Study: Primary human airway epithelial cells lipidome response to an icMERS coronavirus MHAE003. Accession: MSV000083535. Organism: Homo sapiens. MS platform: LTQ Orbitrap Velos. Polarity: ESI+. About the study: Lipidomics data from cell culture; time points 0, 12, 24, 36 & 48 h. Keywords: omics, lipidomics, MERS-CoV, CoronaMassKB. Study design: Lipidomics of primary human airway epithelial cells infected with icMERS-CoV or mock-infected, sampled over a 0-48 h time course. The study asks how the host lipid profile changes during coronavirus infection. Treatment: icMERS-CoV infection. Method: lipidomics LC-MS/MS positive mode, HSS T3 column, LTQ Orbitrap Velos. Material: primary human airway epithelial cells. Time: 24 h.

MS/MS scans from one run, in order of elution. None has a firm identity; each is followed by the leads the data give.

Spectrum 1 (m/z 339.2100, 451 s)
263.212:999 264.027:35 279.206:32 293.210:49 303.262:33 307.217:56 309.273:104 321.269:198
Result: Ranked ion formulas (unconfirmed): C16H36O3PS+, score 0.08. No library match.

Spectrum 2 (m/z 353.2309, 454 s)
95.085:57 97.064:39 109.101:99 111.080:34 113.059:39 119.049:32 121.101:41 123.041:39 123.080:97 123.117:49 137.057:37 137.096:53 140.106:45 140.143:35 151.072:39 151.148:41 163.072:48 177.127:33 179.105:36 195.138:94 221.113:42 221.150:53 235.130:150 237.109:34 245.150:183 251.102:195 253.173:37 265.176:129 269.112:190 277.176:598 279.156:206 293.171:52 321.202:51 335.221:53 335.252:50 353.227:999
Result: By mass alone: 151.148 C11H19+, 140.143 C9H18N+, 137.096 C9H13O+, 123.117 C9H15+, 121.101 C9H13+, 109.101 C8H13+, 95.085 C7H11+. Formula: undetermined. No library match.

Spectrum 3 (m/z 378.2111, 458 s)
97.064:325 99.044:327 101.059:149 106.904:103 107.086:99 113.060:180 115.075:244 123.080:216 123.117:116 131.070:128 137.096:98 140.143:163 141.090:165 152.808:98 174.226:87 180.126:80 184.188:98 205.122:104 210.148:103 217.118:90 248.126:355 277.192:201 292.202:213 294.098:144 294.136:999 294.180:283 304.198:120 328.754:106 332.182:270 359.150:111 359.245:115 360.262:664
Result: By mass alone: 140.143 C9H18N+, 137.096 C9H13O+, 123.117 C9H15+, 123.080 C8H11O+, 115.075 C6H11O2+, 113.060 C6H9O2+, 99.044 C5H7O2+. Formula: undetermined. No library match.

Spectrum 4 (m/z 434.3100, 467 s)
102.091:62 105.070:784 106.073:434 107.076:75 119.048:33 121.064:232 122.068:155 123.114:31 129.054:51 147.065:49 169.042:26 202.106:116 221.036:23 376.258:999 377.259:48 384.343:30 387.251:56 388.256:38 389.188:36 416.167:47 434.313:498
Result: By mass alone: 105.070 C8H9+, 102.091 C5H12NO+. Formula: undetermined. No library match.

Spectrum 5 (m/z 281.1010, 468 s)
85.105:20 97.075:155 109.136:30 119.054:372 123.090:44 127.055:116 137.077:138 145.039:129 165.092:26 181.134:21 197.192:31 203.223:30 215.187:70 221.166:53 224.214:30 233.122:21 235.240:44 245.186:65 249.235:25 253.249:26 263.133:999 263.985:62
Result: Composition C14H17O6+; not identified further. This scan alone may not settle the call. Some main peaks are unassigned, so the spectrum may be mixed.

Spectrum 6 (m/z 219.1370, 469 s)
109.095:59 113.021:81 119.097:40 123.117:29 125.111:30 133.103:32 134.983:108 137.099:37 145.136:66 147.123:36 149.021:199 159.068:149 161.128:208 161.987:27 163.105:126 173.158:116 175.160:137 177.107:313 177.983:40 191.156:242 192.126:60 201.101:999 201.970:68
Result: Composition C14H19O2+; not identified further. This scan alone may not settle the call. Some main peaks are unassigned, so the spectrum may be mixed.

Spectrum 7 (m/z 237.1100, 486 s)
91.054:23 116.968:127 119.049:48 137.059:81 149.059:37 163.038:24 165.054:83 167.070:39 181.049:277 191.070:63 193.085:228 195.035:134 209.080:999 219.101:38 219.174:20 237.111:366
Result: Ion C13H17O4+, likely [M+H]+ of C13H16O4; structure open. Estimated probability 0.76.
Assigned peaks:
- 237.111 C13H17O4+ (precursor)
- 209.080 C11H13O4+ (loss of C2H4)
- 193.085 C11H13O3+ (loss of C2H4O)
- 191.070 C11H11O3+ (loss of C2H6O)
- 181.049 C9H9O4+ (loss of C4H8)
- 165.054 C9H9O3+ (loss of C4H8O)
- 137.059 C8H9O2+
- 119.049 C8H7O+

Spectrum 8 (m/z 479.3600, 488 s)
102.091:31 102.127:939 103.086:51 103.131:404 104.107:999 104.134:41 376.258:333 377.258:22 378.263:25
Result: By mass alone: 104.107 C5H14NO+, 103.086 C4H11N2O+, 102.127 C6H16N+. Commonly read as 104.107 (choline), though other structures fit. Formula: undetermined. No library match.

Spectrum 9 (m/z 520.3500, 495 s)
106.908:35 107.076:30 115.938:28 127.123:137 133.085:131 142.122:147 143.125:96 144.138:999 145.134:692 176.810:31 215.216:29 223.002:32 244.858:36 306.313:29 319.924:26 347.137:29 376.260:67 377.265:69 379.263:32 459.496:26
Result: By mass alone: 145.134 C7H17N2O+, 127.123 C7H15N2+. Formula: undetermined. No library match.

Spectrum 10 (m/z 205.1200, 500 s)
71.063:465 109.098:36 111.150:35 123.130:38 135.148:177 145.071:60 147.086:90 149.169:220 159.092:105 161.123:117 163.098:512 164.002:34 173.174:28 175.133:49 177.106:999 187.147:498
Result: Tentative composition C13H17O2+. This scan alone may not settle the call. Some main peaks are unassigned, so the spectrum may be mixed.

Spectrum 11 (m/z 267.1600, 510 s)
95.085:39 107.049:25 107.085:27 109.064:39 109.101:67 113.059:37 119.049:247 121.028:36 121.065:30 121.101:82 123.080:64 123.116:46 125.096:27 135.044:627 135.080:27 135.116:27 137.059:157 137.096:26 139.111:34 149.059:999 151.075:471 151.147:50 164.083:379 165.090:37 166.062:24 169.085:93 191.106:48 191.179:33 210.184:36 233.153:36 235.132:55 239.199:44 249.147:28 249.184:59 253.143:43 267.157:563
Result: Ion C15H23O4+, likely [M+H]+ of C15H22O4; structure open. Estimated probability 0.71.
Assigned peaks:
- 267.157 C15H23O4+ (precursor)
- 253.143 C14H21O4+ (loss of CH2)
- 235.132 C14H19O3+ (loss of CH4O)
- 191.106 C12H15O2+ (loss of C3H8O2)
- 169.085 C9H13O3+ (loss of C6H10O)
- 164.083 C10H12O2+•
- 151.147 C11H19+
- 151.075 C9H11O2+
- 149.059 C9H9O2+
- 137.059 C8H9O2+
- 135.044 C8H7O2+
- 123.116 C9H15+
- 123.080 C8H11O+
- 121.101 C9H13+
- 119.049 C8H7O+
- 109.101 C8H13+

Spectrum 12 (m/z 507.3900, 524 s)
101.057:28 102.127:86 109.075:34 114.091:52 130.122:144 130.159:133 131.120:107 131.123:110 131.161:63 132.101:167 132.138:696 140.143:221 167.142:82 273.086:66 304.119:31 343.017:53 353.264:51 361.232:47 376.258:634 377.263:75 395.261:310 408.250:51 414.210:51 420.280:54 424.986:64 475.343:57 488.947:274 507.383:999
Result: By mass alone: 140.143 C9H18N+, 132.138 C7H18NO+, 130.159 C8H20N+, 102.127 C6H16N+. Formula: undetermined. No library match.

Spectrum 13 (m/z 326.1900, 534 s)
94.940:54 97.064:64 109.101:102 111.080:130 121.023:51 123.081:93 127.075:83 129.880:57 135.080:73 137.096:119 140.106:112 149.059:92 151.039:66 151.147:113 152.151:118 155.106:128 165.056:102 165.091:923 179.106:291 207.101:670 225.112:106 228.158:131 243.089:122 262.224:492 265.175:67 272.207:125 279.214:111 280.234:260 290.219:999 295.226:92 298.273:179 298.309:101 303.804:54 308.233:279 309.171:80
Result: By mass alone: 151.147 C11H19+, 135.080 C9H11O+, 127.075 C7H11O2+, 123.081 C8H11O+, 109.101 C8H13+. Formula: undetermined. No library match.

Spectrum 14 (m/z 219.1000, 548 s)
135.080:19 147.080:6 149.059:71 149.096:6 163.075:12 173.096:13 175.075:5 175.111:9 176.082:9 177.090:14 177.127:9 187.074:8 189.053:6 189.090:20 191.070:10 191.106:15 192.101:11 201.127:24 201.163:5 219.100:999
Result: Ion C13H15O3+, likely [M+H]+ of C13H14O3; structure open. Estimated probability 0.75.
Assigned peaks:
- 219.100 C13H15O3+ (precursor)
- 191.106 C12H15O2+ (loss of CO)
- 191.070 C11H11O3+ (loss of C2H4)
- 189.090 C12H13O2+ (loss of CH2O)
- 187.074 C12H11O2+ (loss of CH4O)
- 177.090 C11H13O2+ (loss of C2H2O)
- 176.082 C11H12O2+•
- 175.111 C12H15O+ (loss of CO2)
- 175.075 C11H11O2+ (loss of C2H4O)
- 173.096 C12H13O+ (loss of CH2O2)
- 163.075 C10H11O2+ (loss of C3H4O)
- 149.096 C10H13O+ (loss of C3H2O2)
- 149.059 C9H9O2+ (loss of C4H6O)
- 147.080 C10H11O+ (loss of C3H4O2)
- 135.080 C9H11O+ (loss of C4H4O2)

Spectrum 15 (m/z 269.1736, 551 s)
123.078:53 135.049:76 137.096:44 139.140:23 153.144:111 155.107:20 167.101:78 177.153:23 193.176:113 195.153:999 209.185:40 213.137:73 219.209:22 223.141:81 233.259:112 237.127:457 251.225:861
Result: Composition C15H25O4+; not identified further. This scan alone may not settle the call. Some main peaks are unassigned, so the spectrum may be mixed.

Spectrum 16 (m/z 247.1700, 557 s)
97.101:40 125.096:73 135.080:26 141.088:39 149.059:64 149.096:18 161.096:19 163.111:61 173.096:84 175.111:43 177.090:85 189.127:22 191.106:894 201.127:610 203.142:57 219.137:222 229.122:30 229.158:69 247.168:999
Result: Ion C16H23O2+, likely [M+H]+ of C16H22O2; structure open. Estimated probability 0.77.
Assigned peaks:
- 247.168 C16H23O2+ (precursor)
- 229.158 C16H21O+ (loss of H2O)
- 219.137 C14H19O2+ (loss of C2H4)
- 203.142 C14H19O+ (loss of C2H4O)
- 201.127 C14H17O+ (loss of C2H6O)
- 191.106 C12H15O2+ (loss of C4H8)
- 177.090 C11H13O2+ (loss of C5H10)
- 175.111 C12H15O+ (loss of C4H8O)
- 173.096 C12H13O+ (loss of C4H10O)
- 163.111 C11H15O+ (loss of C5H8O)
- 149.059 C9H9O2+ (loss of C7H14)
- 125.096 C8H13O+
- 97.101 C7H13+
